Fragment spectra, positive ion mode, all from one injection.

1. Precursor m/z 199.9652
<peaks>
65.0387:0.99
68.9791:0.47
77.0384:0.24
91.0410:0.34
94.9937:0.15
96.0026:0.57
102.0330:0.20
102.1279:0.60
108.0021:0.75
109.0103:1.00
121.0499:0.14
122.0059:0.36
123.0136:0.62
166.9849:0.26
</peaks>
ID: Ion C7H6NS3+, likely [M+H]+ of C7H5NS3; structure open. Estimated probability 0.82. RT = 18.7 min.
Ranked candidates for C7H5NS3 [M+H]+: 2-(disulfanyl)-1,3-benzothiazole, SSc1nc2ccccc2s1 0.49; other 0.51
Peak formulas, by exact mass: 166.9849 = C7H5NS2+•; 123.0136 = C6H5NS+•; 122.0059 = C6H4NS+ (loss of CH2S2); 109.0103 = C6H5S+ (loss of CHNS2); 108.0021 = C6H4S+•; 102.0330 = C7H4N+ (loss of H2S3); 96.0026 = C5H4S+•; 91.0410 = C6H5N+•; 77.0384 = C6H5+ (loss of CHNS3); 68.9791 = C3HS+ (loss of C4H5NS2); 65.0387 = C5H5+ (loss of C2HNS3)

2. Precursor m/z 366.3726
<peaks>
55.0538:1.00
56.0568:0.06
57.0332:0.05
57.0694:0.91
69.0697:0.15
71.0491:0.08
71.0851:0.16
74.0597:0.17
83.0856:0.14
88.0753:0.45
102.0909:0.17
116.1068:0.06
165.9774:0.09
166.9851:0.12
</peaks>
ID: Tentative composition C24H48NO+. A better scan would help confirm this. Estimated probability 0.74. RT = 18.8 min.
Ranked candidates for C24H47NO [M+H]+: N-cyclohexyloctadecanamide, CCCCCCCCCCCCCCCCCC(=O)NC1CCCCC1 0.07; other 0.93
Peak formulas, by exact mass: 116.1068 = C6H14NO+; 102.0909 = C5H12NO+; 88.0753 = C4H10NO+; 83.0856 = C6H11+; 74.0597 = C3H8NO+; 71.0851 = C5H11+; 71.0491 = C4H7O+; 69.0697 = C5H9+; 57.0694 = C4H9+; 57.0332 = C3H5O+; 55.0538 = C4H7+

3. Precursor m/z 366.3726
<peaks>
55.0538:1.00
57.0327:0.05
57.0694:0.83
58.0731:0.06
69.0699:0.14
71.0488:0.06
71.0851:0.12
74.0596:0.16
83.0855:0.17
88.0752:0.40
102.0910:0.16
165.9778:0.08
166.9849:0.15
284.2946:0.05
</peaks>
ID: Ion C24H48NO+, likely [M+H]+ of C24H47NO; structure open. A better scan would help confirm this. Estimated probability 0.72. RT = 18.8 min.
Ranked candidates for C24H47NO [M+H]+: N-cyclohexyloctadecanamide, CCCCCCCCCCCCCCCCCC(=O)NC1CCCCC1 0.09; other 0.91
Peak formulas, by exact mass: 284.2946 = C18H38NO+ (loss of C6H10); 102.0910 = C5H12NO+; 88.0752 = C4H10NO+; 83.0855 = C6H11+; 74.0596 = C3H8NO+; 71.0851 = C5H11+; 71.0488 = C4H7O+; 69.0699 = C5H9+; 57.0694 = C4H9+; 57.0327 = C3H5O+; 55.0538 = C4H7+

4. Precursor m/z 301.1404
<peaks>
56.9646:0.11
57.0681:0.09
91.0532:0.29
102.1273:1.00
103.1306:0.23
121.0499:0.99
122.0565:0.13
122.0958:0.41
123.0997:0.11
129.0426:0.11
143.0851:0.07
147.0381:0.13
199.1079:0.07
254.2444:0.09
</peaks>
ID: Tentative composition C16H22NaO4+. A better scan would help confirm this. Much of the strong signal is not assigned to this ion. RT = 18.9 min

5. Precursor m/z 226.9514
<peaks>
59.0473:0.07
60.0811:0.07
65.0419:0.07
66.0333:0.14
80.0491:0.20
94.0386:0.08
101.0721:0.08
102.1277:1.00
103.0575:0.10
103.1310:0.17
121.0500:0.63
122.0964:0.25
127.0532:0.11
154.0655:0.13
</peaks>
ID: No confident match or formula. RT = 19.0 min

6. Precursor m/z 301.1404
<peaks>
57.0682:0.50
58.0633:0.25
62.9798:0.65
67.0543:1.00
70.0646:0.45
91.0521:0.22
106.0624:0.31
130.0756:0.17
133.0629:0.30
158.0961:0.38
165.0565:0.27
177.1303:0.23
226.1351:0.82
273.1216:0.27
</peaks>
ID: By mass alone: 158.0961 C11H12N+, 70.0646 C4H8N+, 67.0543 C5H7+. Commonly read as 70.0646 (proline immonium), though other structures fit. RT = 19.0 min

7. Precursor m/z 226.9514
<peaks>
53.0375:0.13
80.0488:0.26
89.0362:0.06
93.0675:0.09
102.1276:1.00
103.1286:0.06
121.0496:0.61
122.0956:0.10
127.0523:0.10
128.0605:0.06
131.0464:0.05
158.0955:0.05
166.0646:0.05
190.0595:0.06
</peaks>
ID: No confident match or formula. RT = 19.0 min

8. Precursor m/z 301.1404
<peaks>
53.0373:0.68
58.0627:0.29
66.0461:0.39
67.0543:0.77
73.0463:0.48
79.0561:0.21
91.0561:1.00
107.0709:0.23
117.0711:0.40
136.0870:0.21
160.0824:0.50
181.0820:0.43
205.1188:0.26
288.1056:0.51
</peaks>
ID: Tentative composition C16H22NaO4+. RT = 19.0 min

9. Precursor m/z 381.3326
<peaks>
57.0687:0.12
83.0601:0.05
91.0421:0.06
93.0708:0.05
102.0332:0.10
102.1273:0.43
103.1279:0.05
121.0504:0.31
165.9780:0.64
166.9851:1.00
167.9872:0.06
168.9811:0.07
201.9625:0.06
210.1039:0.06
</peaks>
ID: By mass alone: 102.1273 C6H16N+, 102.0332 C7H4N+. RT = 19.1 min

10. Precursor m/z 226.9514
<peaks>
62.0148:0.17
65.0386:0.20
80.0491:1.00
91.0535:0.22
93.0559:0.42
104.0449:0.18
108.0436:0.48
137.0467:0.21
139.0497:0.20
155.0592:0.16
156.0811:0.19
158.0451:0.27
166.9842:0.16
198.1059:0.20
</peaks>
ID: Unknown. RT = 19.1 min

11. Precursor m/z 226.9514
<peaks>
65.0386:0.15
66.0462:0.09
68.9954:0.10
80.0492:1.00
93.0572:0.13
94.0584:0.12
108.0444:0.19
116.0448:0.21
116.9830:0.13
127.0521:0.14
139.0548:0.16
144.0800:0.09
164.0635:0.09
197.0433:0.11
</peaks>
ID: Unknown. RT = 19.1 min

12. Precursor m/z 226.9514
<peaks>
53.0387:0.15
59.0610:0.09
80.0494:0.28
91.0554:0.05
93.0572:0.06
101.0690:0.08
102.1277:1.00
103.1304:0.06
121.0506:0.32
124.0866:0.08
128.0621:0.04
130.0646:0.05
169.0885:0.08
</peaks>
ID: No annotation. RT = 19.2 min

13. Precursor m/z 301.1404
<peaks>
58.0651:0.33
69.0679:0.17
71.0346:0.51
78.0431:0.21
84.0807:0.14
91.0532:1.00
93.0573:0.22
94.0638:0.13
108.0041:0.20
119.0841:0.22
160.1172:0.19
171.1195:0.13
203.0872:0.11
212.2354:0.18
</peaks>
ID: By mass alone: 84.0807 C5H10N+, 58.0651 C3H8N+. RT = 19.2 min

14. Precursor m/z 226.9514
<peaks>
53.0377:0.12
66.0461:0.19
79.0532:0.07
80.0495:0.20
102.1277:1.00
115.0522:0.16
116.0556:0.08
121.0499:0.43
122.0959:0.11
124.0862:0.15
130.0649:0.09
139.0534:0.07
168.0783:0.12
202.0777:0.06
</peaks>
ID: No confident match or formula. RT = 19.2 min

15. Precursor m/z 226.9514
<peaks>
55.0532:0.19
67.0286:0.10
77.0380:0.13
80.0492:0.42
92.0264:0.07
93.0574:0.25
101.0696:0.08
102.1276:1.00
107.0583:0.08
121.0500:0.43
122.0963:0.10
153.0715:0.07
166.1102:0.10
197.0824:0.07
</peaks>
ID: Not annotated. RT = 19.3 min

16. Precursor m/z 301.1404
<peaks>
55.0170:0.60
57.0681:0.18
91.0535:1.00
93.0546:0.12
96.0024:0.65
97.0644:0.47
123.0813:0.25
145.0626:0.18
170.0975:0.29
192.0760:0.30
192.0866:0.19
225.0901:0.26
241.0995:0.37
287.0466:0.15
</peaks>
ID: By mass alone: 93.0546 C3H9O3+, 91.0535 C7H7+, 55.0170 C3H3O+. Commonly read as 91.0535 (benzyl or tropylium), though other structures fit. RT = 19.3 min

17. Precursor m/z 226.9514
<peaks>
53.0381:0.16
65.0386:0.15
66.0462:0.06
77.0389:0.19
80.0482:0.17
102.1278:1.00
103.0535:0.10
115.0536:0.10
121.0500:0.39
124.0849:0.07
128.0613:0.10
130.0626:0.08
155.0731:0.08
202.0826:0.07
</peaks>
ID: No confident match or formula. RT = 19.3 min

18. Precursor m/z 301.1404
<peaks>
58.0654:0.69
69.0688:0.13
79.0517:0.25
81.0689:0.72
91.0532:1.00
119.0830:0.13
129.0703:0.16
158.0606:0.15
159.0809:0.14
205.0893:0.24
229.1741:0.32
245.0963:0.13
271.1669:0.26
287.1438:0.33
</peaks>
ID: Tentative composition C16H22NaO4+. Estimated probability 0.83. RT = 19.3 min.
Peak formulas, by exact mass: 159.0809 = C11H11O+ (loss of C5H11NaO3); 129.0703 = C10H9+ (loss of C6H13NaO4); 91.0532 = C7H7+; 81.0689 = C6H9+; 69.0688 = C5H9+

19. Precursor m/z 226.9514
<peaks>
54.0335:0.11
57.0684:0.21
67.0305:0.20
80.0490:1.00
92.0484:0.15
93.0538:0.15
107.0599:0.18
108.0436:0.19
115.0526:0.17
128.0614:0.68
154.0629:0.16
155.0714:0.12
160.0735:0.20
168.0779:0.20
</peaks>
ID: No annotation. RT = 19.4 min

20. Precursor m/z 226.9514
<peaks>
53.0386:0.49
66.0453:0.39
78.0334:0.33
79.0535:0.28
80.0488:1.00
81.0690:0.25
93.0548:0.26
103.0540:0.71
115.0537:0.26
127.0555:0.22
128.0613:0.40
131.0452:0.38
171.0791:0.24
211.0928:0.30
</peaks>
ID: Not annotated. RT = 19.4 min

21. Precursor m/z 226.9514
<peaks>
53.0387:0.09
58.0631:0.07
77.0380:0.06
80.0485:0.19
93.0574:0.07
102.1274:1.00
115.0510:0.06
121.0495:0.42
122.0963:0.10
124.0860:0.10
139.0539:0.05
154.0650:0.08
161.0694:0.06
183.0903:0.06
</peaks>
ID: Unknown. RT = 19.5 min

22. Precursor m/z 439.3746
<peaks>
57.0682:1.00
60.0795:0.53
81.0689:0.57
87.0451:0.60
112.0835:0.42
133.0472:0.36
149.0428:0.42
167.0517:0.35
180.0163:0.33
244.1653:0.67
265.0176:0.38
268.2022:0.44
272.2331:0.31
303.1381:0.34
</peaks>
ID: Unknown. RT = 19.5 min

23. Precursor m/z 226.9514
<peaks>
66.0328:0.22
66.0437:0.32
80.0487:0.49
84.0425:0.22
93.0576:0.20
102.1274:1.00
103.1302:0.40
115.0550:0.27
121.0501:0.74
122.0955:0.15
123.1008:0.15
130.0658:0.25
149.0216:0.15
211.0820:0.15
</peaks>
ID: Not annotated. RT = 19.5 min

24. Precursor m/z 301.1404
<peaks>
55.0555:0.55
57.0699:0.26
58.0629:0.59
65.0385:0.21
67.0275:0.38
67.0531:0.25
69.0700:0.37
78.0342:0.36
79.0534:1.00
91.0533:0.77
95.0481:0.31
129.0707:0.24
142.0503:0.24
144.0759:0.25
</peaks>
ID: Tentative composition C16H22NaO4+. Estimated probability 0.83. RT = 19.5 min.
Peak formulas, by exact mass: 129.0707 = C10H9+ (loss of C6H13NaO4); 95.0481 = C6H7O+; 91.0533 = C7H7+; 79.0534 = C6H7+; 69.0700 = C5H9+; 65.0385 = C5H5+; 57.0699 = C4H9+

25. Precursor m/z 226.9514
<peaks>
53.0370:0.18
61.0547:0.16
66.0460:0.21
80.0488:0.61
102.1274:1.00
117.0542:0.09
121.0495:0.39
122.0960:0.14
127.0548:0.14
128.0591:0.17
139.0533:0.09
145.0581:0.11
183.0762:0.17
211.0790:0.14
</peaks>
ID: No confident match or formula. RT = 19.6 min

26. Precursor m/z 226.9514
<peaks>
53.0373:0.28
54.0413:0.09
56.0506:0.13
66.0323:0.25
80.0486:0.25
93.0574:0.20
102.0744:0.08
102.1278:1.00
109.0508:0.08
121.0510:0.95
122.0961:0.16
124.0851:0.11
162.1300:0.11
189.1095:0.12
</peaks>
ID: Unassigned. RT = 19.6 min

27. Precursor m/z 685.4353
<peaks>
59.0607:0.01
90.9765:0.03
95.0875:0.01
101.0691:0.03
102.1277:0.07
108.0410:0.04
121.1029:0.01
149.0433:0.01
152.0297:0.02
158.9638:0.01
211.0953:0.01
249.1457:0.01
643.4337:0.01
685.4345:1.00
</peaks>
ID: By mass alone: 102.1277 C6H16N+, 59.0607 C2H7N2+. RT = 19.7 min

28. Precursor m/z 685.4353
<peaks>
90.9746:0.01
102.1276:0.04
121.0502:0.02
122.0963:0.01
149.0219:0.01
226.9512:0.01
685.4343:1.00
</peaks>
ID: By mass alone: 122.0963 C8H12N+, 102.1276 C6H16N+. RT = 19.8 min

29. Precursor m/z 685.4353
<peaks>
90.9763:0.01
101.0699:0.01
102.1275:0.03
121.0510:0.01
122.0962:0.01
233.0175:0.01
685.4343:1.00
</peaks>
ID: By mass alone: 122.0962 C8H12N+, 102.1275 C6H16N+. RT = 20.0 min

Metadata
Listed for the study as a whole: bacterial community associated with wheatgrass, Agropyron cristatum
Instrument: Agilent iFunnel 6550 Q-ToF LC/MS System
Study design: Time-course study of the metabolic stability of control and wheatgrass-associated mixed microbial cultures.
Sample metadata: material: mixed microbial culture
Project: Metabolic output from Wheatgrass Mixed Microbial Culture
Tags: stability, MMC
Accession: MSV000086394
